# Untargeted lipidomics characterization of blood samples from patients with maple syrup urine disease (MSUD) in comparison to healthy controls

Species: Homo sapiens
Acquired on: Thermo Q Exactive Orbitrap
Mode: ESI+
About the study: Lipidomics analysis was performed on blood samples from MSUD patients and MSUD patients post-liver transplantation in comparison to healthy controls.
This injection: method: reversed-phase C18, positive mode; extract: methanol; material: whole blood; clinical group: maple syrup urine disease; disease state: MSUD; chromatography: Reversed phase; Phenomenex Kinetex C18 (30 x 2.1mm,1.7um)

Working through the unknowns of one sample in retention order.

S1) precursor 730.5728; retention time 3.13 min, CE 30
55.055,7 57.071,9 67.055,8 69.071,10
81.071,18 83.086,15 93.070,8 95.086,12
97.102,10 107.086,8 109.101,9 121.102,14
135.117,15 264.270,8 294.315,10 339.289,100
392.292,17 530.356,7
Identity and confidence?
Ion formula C41H81NO7P+; adduct and structure open.

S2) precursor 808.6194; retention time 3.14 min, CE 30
67.055,42[C5H7+] 69.071,22[C5H9+] 79.055,20[C6H7+] 81.071,48[C6H9+]
83.086,21[C6H11+] 91.055,19[C7H7+] 93.071,34[C7H9+] 95.086,43[C7H11+]
107.086,22[C8H11+] 109.102,29[C8H13+] 119.086,20[C9H11+] 121.102,28[C9H13+]
184.073,46[C5H15NO4P+] 294.315,20 307.300,16 389.307,30[C25H41O3+]
392.292,26 417.336,100
What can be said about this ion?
Ion formula C47H87NO7P+; adduct and structure open. Likely class: Glycerophospholipids. A better scan would help confirm this.

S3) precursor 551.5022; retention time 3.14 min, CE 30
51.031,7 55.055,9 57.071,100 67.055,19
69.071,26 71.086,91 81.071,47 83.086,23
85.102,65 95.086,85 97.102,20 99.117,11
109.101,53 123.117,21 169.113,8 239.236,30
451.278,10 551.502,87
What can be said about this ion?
Formula: undetermined. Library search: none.

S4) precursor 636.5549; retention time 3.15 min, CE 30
67.055,34[C5H7+] 81.071,45[C6H9+] 83.086,37[C6H11+] 95.086,65[C7H11+]
109.102,47[C8H13+] 135.117,35[C10H15+] 144.138,41 313.275,46[C19H37O3+]
337.273,63 339.290,100[C21H39O3+] 432.286,33 509.514,39
601.517,87
Which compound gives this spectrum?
Ion C39H74NO5+, likely [M+NH4]+ of C39H70O5; structure open. Likely class: Glycerolipids. A better scan would help confirm this.

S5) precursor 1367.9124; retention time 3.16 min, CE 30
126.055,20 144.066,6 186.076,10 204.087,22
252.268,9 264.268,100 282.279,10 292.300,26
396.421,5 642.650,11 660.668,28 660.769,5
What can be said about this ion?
Ion formula probably C70H131N2O23+. Another ion of the same compound would help confirm this.

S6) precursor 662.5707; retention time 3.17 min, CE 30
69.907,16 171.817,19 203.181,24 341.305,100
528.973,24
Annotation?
Ion formula probably C41H76NO5+.

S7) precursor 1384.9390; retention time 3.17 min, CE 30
204.088,14[C8H14NO5+] 230.196,14 264.269,100[C18H34N+] 282.279,14[C18H36NO+]
385.270,14 458.185,17[C24H28NO8+] 660.668,31 698.242,14
703.036,16
Best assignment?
Ion C70H134N3O23+, likely [M+NH4]+ of C70H130N2O23; structure open.
Chance of each structure for C70H130N2O23 [M+NH4]+: Gb4Cer d18:1/26:0, CCCCCCCCCCCCCC=CC(O)C(COC1OC(CO)C(OC2OC(CO)C(OC3OC(CO)C(O)C(OC4OC(CO)C(O)C(O)C4NC(C)=O)C3O)C(O)C2O)C(O)C1O)NC(=O)CCCCCCCCCCCCCCCCCCCCCCCCC, p=30%; iGb4Cer d18:1/26:0, CCCCCCCCCCCCCC=CC(O)C(COC1OC(CO)C(OC2OC(CO)C(O)C(OC3OC(CO)C(O)C(OC4OC(CO)C(O)C(O)C4NC(C)=O)C3O)C2O)C(O)C1O)NC(=O)CCCCCCCCCCCCCCCCCCCCCCCCC, p=9%; GA1 d18:1/26:0, CCCCCCCCCCCCCC=CC(O)C(COC1OC(CO)C(OC2OC(CO)C(OC3OC(CO)C(O)C(OC4OC(CO)C(O)C(O)C4O)C3NC(C)=O)C(O)C2O)C(O)C1O)NC(=O)CCCCCCCCCCCCCCCCCCCCCCCCC, p=4%; GA1 d20:0/24:1, CCCCCCCCC=CCCCCCCCCCCCCCC(=O)NC(COC1OC(CO)C(OC2OC(CO)C(OC3OC(CO)C(O)C(OC4OC(CO)C(O)C(O)C4O)C3NC(C)=O)C(O)C2O)C(O)C1O)C(O)CCCCCCCCCCCCCCCCC, p=4%; CCCCCCCCCCCCCC=CC(O)C(COC1OC(CO)C(OC2OC(CO)C(OC3OC(CO)C(O)C(O)C3NC(C)=O)C(OC3OC(CO)C(O)C(O)C3O)C2O)C(O)C1O)NC(=O)CCCCCCCCCCCCCCCCCCCCCCCCC, p=3%; other, p=50%

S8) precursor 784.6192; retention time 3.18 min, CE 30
67.055,13[C5H7+] 69.071,15[C5H9+] 71.086,14[C5H11+] 81.071,25[C6H9+]
83.086,20[C6H11+] 93.070,13[C7H9+] 95.086,35[C7H11+] 97.102,15[C7H13+]
107.086,12[C8H11+] 109.102,20[C8H13+] 121.101,15[C9H13+] 123.117,14[C9H15+]
184.073,100[C5H15NO4P+] 294.313,14 307.301,11[C21H39O+] 339.289,29
392.292,22 393.337,82[C25H45O3+]
Best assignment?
Ion formula probably C45H87NO7P+. Likely class: Glycerophospholipids.

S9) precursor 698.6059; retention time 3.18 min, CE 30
81.071,19[C6H9+] 83.086,11[C6H11+] 95.086,22[C7H11+] 107.086,12[C8H11+]
109.102,25[C8H13+] 121.101,14[C9H13+] 135.117,28[C10H15+] 147.117,41[C11H15+]
149.133,15[C11H17+] 161.133,42[C12H17+] 167.056,21 175.148,16[C13H19+]
189.164,11[C14H21+] 225.043,33 239.095,41 243.211,12[C18H27+]
299.062,22 369.351,100
What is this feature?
Ion C45H80NO4+, likely [M+NH4]+ of C45H76O4; structure open. Likely class: Steroids and steroid derivatives.

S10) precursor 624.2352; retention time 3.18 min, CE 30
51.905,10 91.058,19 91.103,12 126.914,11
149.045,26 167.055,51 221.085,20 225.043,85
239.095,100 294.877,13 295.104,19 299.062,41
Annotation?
Reads as siloxane background ion.

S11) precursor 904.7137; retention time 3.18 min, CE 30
86.097,6[C5H12N+] 184.073,100[C5H15NO4P+]
Identity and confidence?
Ion C54H99NO7P+, likely [M+H]+ of C54H98NO7P; structure open.

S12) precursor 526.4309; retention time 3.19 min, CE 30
56.042,18 78.047,16[C6H6+•] 85.102,18[C6H13+] 89.060,100
133.086,51 401.312,21 479.357,20
Best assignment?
Ion formula probably C27H60NO8+.
Chance of each structure for C27H56O8 [M+NH4]+: CCCCCCCCCCCCCOCCOCCOCCOCCOCCOCCOCCO, p=11%; other, p=89%

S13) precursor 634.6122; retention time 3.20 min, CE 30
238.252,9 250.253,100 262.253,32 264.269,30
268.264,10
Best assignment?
Ion formula C41H80NO3+; adduct and structure open.

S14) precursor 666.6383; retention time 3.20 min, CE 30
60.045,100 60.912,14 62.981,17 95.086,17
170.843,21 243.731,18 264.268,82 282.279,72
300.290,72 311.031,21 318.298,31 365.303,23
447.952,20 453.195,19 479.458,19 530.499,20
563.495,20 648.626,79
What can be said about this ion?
Ion formula C42H84NO4+; adduct and structure open. Another ion of the same compound would help confirm this.

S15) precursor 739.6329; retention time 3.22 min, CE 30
59.061,100[C2H7N2+]
Best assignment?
Ion formula probably C47H83N2O4+. Another ion of the same compound would help confirm this.
